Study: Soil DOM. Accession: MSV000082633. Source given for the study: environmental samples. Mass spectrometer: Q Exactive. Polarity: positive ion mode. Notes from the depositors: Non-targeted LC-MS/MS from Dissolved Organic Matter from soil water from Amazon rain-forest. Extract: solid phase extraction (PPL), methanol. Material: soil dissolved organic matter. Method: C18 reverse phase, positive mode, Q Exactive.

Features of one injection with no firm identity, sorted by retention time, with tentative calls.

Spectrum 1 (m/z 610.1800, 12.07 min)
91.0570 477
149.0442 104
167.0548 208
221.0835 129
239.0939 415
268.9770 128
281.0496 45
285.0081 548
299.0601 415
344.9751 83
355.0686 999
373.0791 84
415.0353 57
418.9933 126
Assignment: Likely siloxane background ion.

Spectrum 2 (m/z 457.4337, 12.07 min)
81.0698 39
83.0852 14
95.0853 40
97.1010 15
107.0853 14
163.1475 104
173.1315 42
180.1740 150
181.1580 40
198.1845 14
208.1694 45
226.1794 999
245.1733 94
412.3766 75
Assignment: Best ion formula, uncertain: C27H57N2O3+.

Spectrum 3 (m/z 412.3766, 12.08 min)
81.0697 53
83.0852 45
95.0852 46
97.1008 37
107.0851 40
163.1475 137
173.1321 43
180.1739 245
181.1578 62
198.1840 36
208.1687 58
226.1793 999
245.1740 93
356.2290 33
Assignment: C25H50NO3+; most likely C25H49NO3 as [M+H]+. No structure assigned.
Structure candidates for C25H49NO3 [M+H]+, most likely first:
  CCCCCCCCCCCCOC(=O)CCCCCCCCCCCC(N)=O (in silico) 0.09
  CCCCCCCCCCCCNC(=O)CCCCCCCCCCCC(=O)O (in silico) 0.07
  none of these 0.84

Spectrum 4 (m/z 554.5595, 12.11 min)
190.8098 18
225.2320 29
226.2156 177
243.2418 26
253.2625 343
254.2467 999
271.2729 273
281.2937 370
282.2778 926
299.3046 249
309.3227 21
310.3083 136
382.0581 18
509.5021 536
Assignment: Neutral losses: C2H7N to 509.5021. Best ion formula, uncertain: C34H72N3O2+. This ion alone may not settle the call.

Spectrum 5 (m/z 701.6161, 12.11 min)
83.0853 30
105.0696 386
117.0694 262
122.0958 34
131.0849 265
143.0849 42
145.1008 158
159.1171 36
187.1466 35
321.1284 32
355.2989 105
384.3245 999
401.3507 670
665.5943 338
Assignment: Neutral losses: 2 H2O to 665.5943. Tentatively CCCCCCC(O)CCCCCCCCCCC(=O)NCc1cccc(CNC(=O)CCCCCCCCCCC(O)CCCCCC)c1 or a related isomer (C44H80N2O4, [M+H]+). Class: Fatty Acyls.
Structure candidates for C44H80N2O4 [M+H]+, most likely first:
  CCCCCCC(O)CCCCCCCCCCC(=O)NCc1cccc(CNC(=O)CCCCCCCCCCC(O)CCCCCC)c1 0.53
  none of these 0.47

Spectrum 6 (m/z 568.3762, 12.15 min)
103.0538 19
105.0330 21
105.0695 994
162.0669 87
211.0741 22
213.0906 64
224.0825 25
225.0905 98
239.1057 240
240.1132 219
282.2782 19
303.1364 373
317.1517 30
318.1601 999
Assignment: Small ions: 105.0695 C8H9+. Tentative formulas, best first: C38H50NO3+ (score 0.72, explains 96%). Top candidate: [M+H]+ of C38H49NO3.

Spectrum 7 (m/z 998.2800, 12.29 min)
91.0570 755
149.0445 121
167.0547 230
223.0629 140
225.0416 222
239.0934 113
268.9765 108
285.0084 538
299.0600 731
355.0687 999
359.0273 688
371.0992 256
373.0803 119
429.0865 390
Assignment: Likely siloxane background ion.

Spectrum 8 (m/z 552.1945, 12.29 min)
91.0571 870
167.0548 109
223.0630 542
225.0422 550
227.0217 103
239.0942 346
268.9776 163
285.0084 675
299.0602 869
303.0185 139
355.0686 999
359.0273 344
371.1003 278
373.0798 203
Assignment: Likely siloxane background ion.

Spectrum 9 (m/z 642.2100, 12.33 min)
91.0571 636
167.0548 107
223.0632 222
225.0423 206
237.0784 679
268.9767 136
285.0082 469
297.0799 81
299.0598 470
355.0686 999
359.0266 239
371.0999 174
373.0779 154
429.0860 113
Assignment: Likely siloxane background ion.

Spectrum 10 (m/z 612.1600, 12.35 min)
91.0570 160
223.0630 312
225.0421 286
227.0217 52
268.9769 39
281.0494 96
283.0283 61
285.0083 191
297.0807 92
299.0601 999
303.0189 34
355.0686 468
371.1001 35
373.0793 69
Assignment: Likely siloxane background ion.

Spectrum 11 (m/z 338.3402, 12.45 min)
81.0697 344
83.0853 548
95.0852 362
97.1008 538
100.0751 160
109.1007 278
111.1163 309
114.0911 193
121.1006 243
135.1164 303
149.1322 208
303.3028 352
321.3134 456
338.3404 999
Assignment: Neutral losses: NH3 to 321.3134, H2O + NH3 to 303.3028. C22H44NO+; most likely C22H43NO as [M+H]+. No structure assigned. Class: Fatty Acyls.

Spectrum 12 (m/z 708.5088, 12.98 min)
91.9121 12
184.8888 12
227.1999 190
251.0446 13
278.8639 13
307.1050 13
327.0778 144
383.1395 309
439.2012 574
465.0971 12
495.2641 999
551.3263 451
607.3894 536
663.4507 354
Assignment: Neutral losses: C2H7N to 663.4507. Tentative formulas, best first: C44H71NO4P+ (score 0.23, explains 88%).

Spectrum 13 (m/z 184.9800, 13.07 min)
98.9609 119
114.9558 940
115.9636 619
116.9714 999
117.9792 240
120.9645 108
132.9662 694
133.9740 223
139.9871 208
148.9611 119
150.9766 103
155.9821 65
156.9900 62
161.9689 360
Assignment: Likely inorganic or metal-containing ion.

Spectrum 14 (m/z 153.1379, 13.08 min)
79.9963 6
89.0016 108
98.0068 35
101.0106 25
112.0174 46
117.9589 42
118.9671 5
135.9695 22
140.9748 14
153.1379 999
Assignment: Best ion formula, uncertain: C9H17N2+. This ion alone may not settle the call.

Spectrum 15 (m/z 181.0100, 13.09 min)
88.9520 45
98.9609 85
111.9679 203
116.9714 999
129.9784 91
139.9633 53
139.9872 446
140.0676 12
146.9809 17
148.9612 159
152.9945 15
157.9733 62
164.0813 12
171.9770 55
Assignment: Likely inorganic or metal-containing ion.

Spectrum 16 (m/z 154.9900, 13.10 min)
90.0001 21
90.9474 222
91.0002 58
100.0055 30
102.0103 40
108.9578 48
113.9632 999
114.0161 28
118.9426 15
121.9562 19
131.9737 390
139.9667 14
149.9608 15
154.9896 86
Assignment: Likely inorganic or metal-containing ion.

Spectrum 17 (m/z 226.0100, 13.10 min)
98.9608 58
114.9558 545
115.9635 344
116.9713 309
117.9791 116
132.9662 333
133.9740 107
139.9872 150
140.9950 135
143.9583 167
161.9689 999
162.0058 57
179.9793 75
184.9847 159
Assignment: Likely inorganic or metal-containing ion.

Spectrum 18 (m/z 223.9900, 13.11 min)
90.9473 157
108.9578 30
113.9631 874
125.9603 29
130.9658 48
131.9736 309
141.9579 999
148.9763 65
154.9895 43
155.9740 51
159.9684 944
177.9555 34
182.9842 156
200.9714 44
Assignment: Likely inorganic or metal-containing ion.

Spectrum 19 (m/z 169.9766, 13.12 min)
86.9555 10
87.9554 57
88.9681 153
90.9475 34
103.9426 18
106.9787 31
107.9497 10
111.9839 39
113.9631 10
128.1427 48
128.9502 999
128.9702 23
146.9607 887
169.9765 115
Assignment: Likely inorganic or metal-containing ion.

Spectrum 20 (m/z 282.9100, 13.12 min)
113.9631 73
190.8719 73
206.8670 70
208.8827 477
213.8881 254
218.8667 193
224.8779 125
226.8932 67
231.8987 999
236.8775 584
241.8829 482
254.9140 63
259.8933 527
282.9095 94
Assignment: Likely inorganic or metal-containing ion.

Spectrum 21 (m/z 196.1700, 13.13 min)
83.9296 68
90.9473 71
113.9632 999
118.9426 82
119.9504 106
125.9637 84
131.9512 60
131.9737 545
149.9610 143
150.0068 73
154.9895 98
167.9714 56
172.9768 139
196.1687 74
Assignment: Likely inorganic or metal-containing ion.

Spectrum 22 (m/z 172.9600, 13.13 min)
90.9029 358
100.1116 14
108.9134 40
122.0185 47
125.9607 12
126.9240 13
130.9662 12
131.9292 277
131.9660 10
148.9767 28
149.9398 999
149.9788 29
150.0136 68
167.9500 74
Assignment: Likely inorganic or metal-containing ion.

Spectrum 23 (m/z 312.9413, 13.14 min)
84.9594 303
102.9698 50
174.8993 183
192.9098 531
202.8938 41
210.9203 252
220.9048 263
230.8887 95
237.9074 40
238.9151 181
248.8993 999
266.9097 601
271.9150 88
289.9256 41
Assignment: Likely inorganic or metal-containing ion.

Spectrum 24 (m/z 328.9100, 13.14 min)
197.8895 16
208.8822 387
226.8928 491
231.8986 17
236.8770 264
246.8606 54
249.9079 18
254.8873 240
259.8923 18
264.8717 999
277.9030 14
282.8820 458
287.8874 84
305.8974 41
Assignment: Likely inorganic or metal-containing ion.

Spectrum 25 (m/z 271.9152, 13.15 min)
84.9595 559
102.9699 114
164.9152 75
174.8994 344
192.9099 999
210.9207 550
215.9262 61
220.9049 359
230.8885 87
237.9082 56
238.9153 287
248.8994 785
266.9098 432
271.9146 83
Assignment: Likely inorganic or metal-containing ion.

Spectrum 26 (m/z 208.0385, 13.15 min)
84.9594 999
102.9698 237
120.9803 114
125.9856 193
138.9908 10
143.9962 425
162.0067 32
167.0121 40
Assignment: Likely calcium adduct ion: CaC7H10N3O2+.

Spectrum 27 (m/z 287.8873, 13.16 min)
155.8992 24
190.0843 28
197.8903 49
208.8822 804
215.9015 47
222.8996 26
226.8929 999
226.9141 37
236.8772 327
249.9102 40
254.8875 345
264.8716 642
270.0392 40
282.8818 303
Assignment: Likely inorganic or metal-containing ion.

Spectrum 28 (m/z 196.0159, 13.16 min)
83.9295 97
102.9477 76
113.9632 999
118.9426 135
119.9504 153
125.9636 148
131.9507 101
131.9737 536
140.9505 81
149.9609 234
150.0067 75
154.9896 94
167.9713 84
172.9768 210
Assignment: Likely inorganic or metal-containing ion.

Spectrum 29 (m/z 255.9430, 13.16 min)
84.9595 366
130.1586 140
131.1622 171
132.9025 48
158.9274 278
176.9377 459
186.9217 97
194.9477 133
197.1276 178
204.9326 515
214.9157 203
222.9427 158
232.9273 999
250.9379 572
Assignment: Likely inorganic or metal-containing ion.
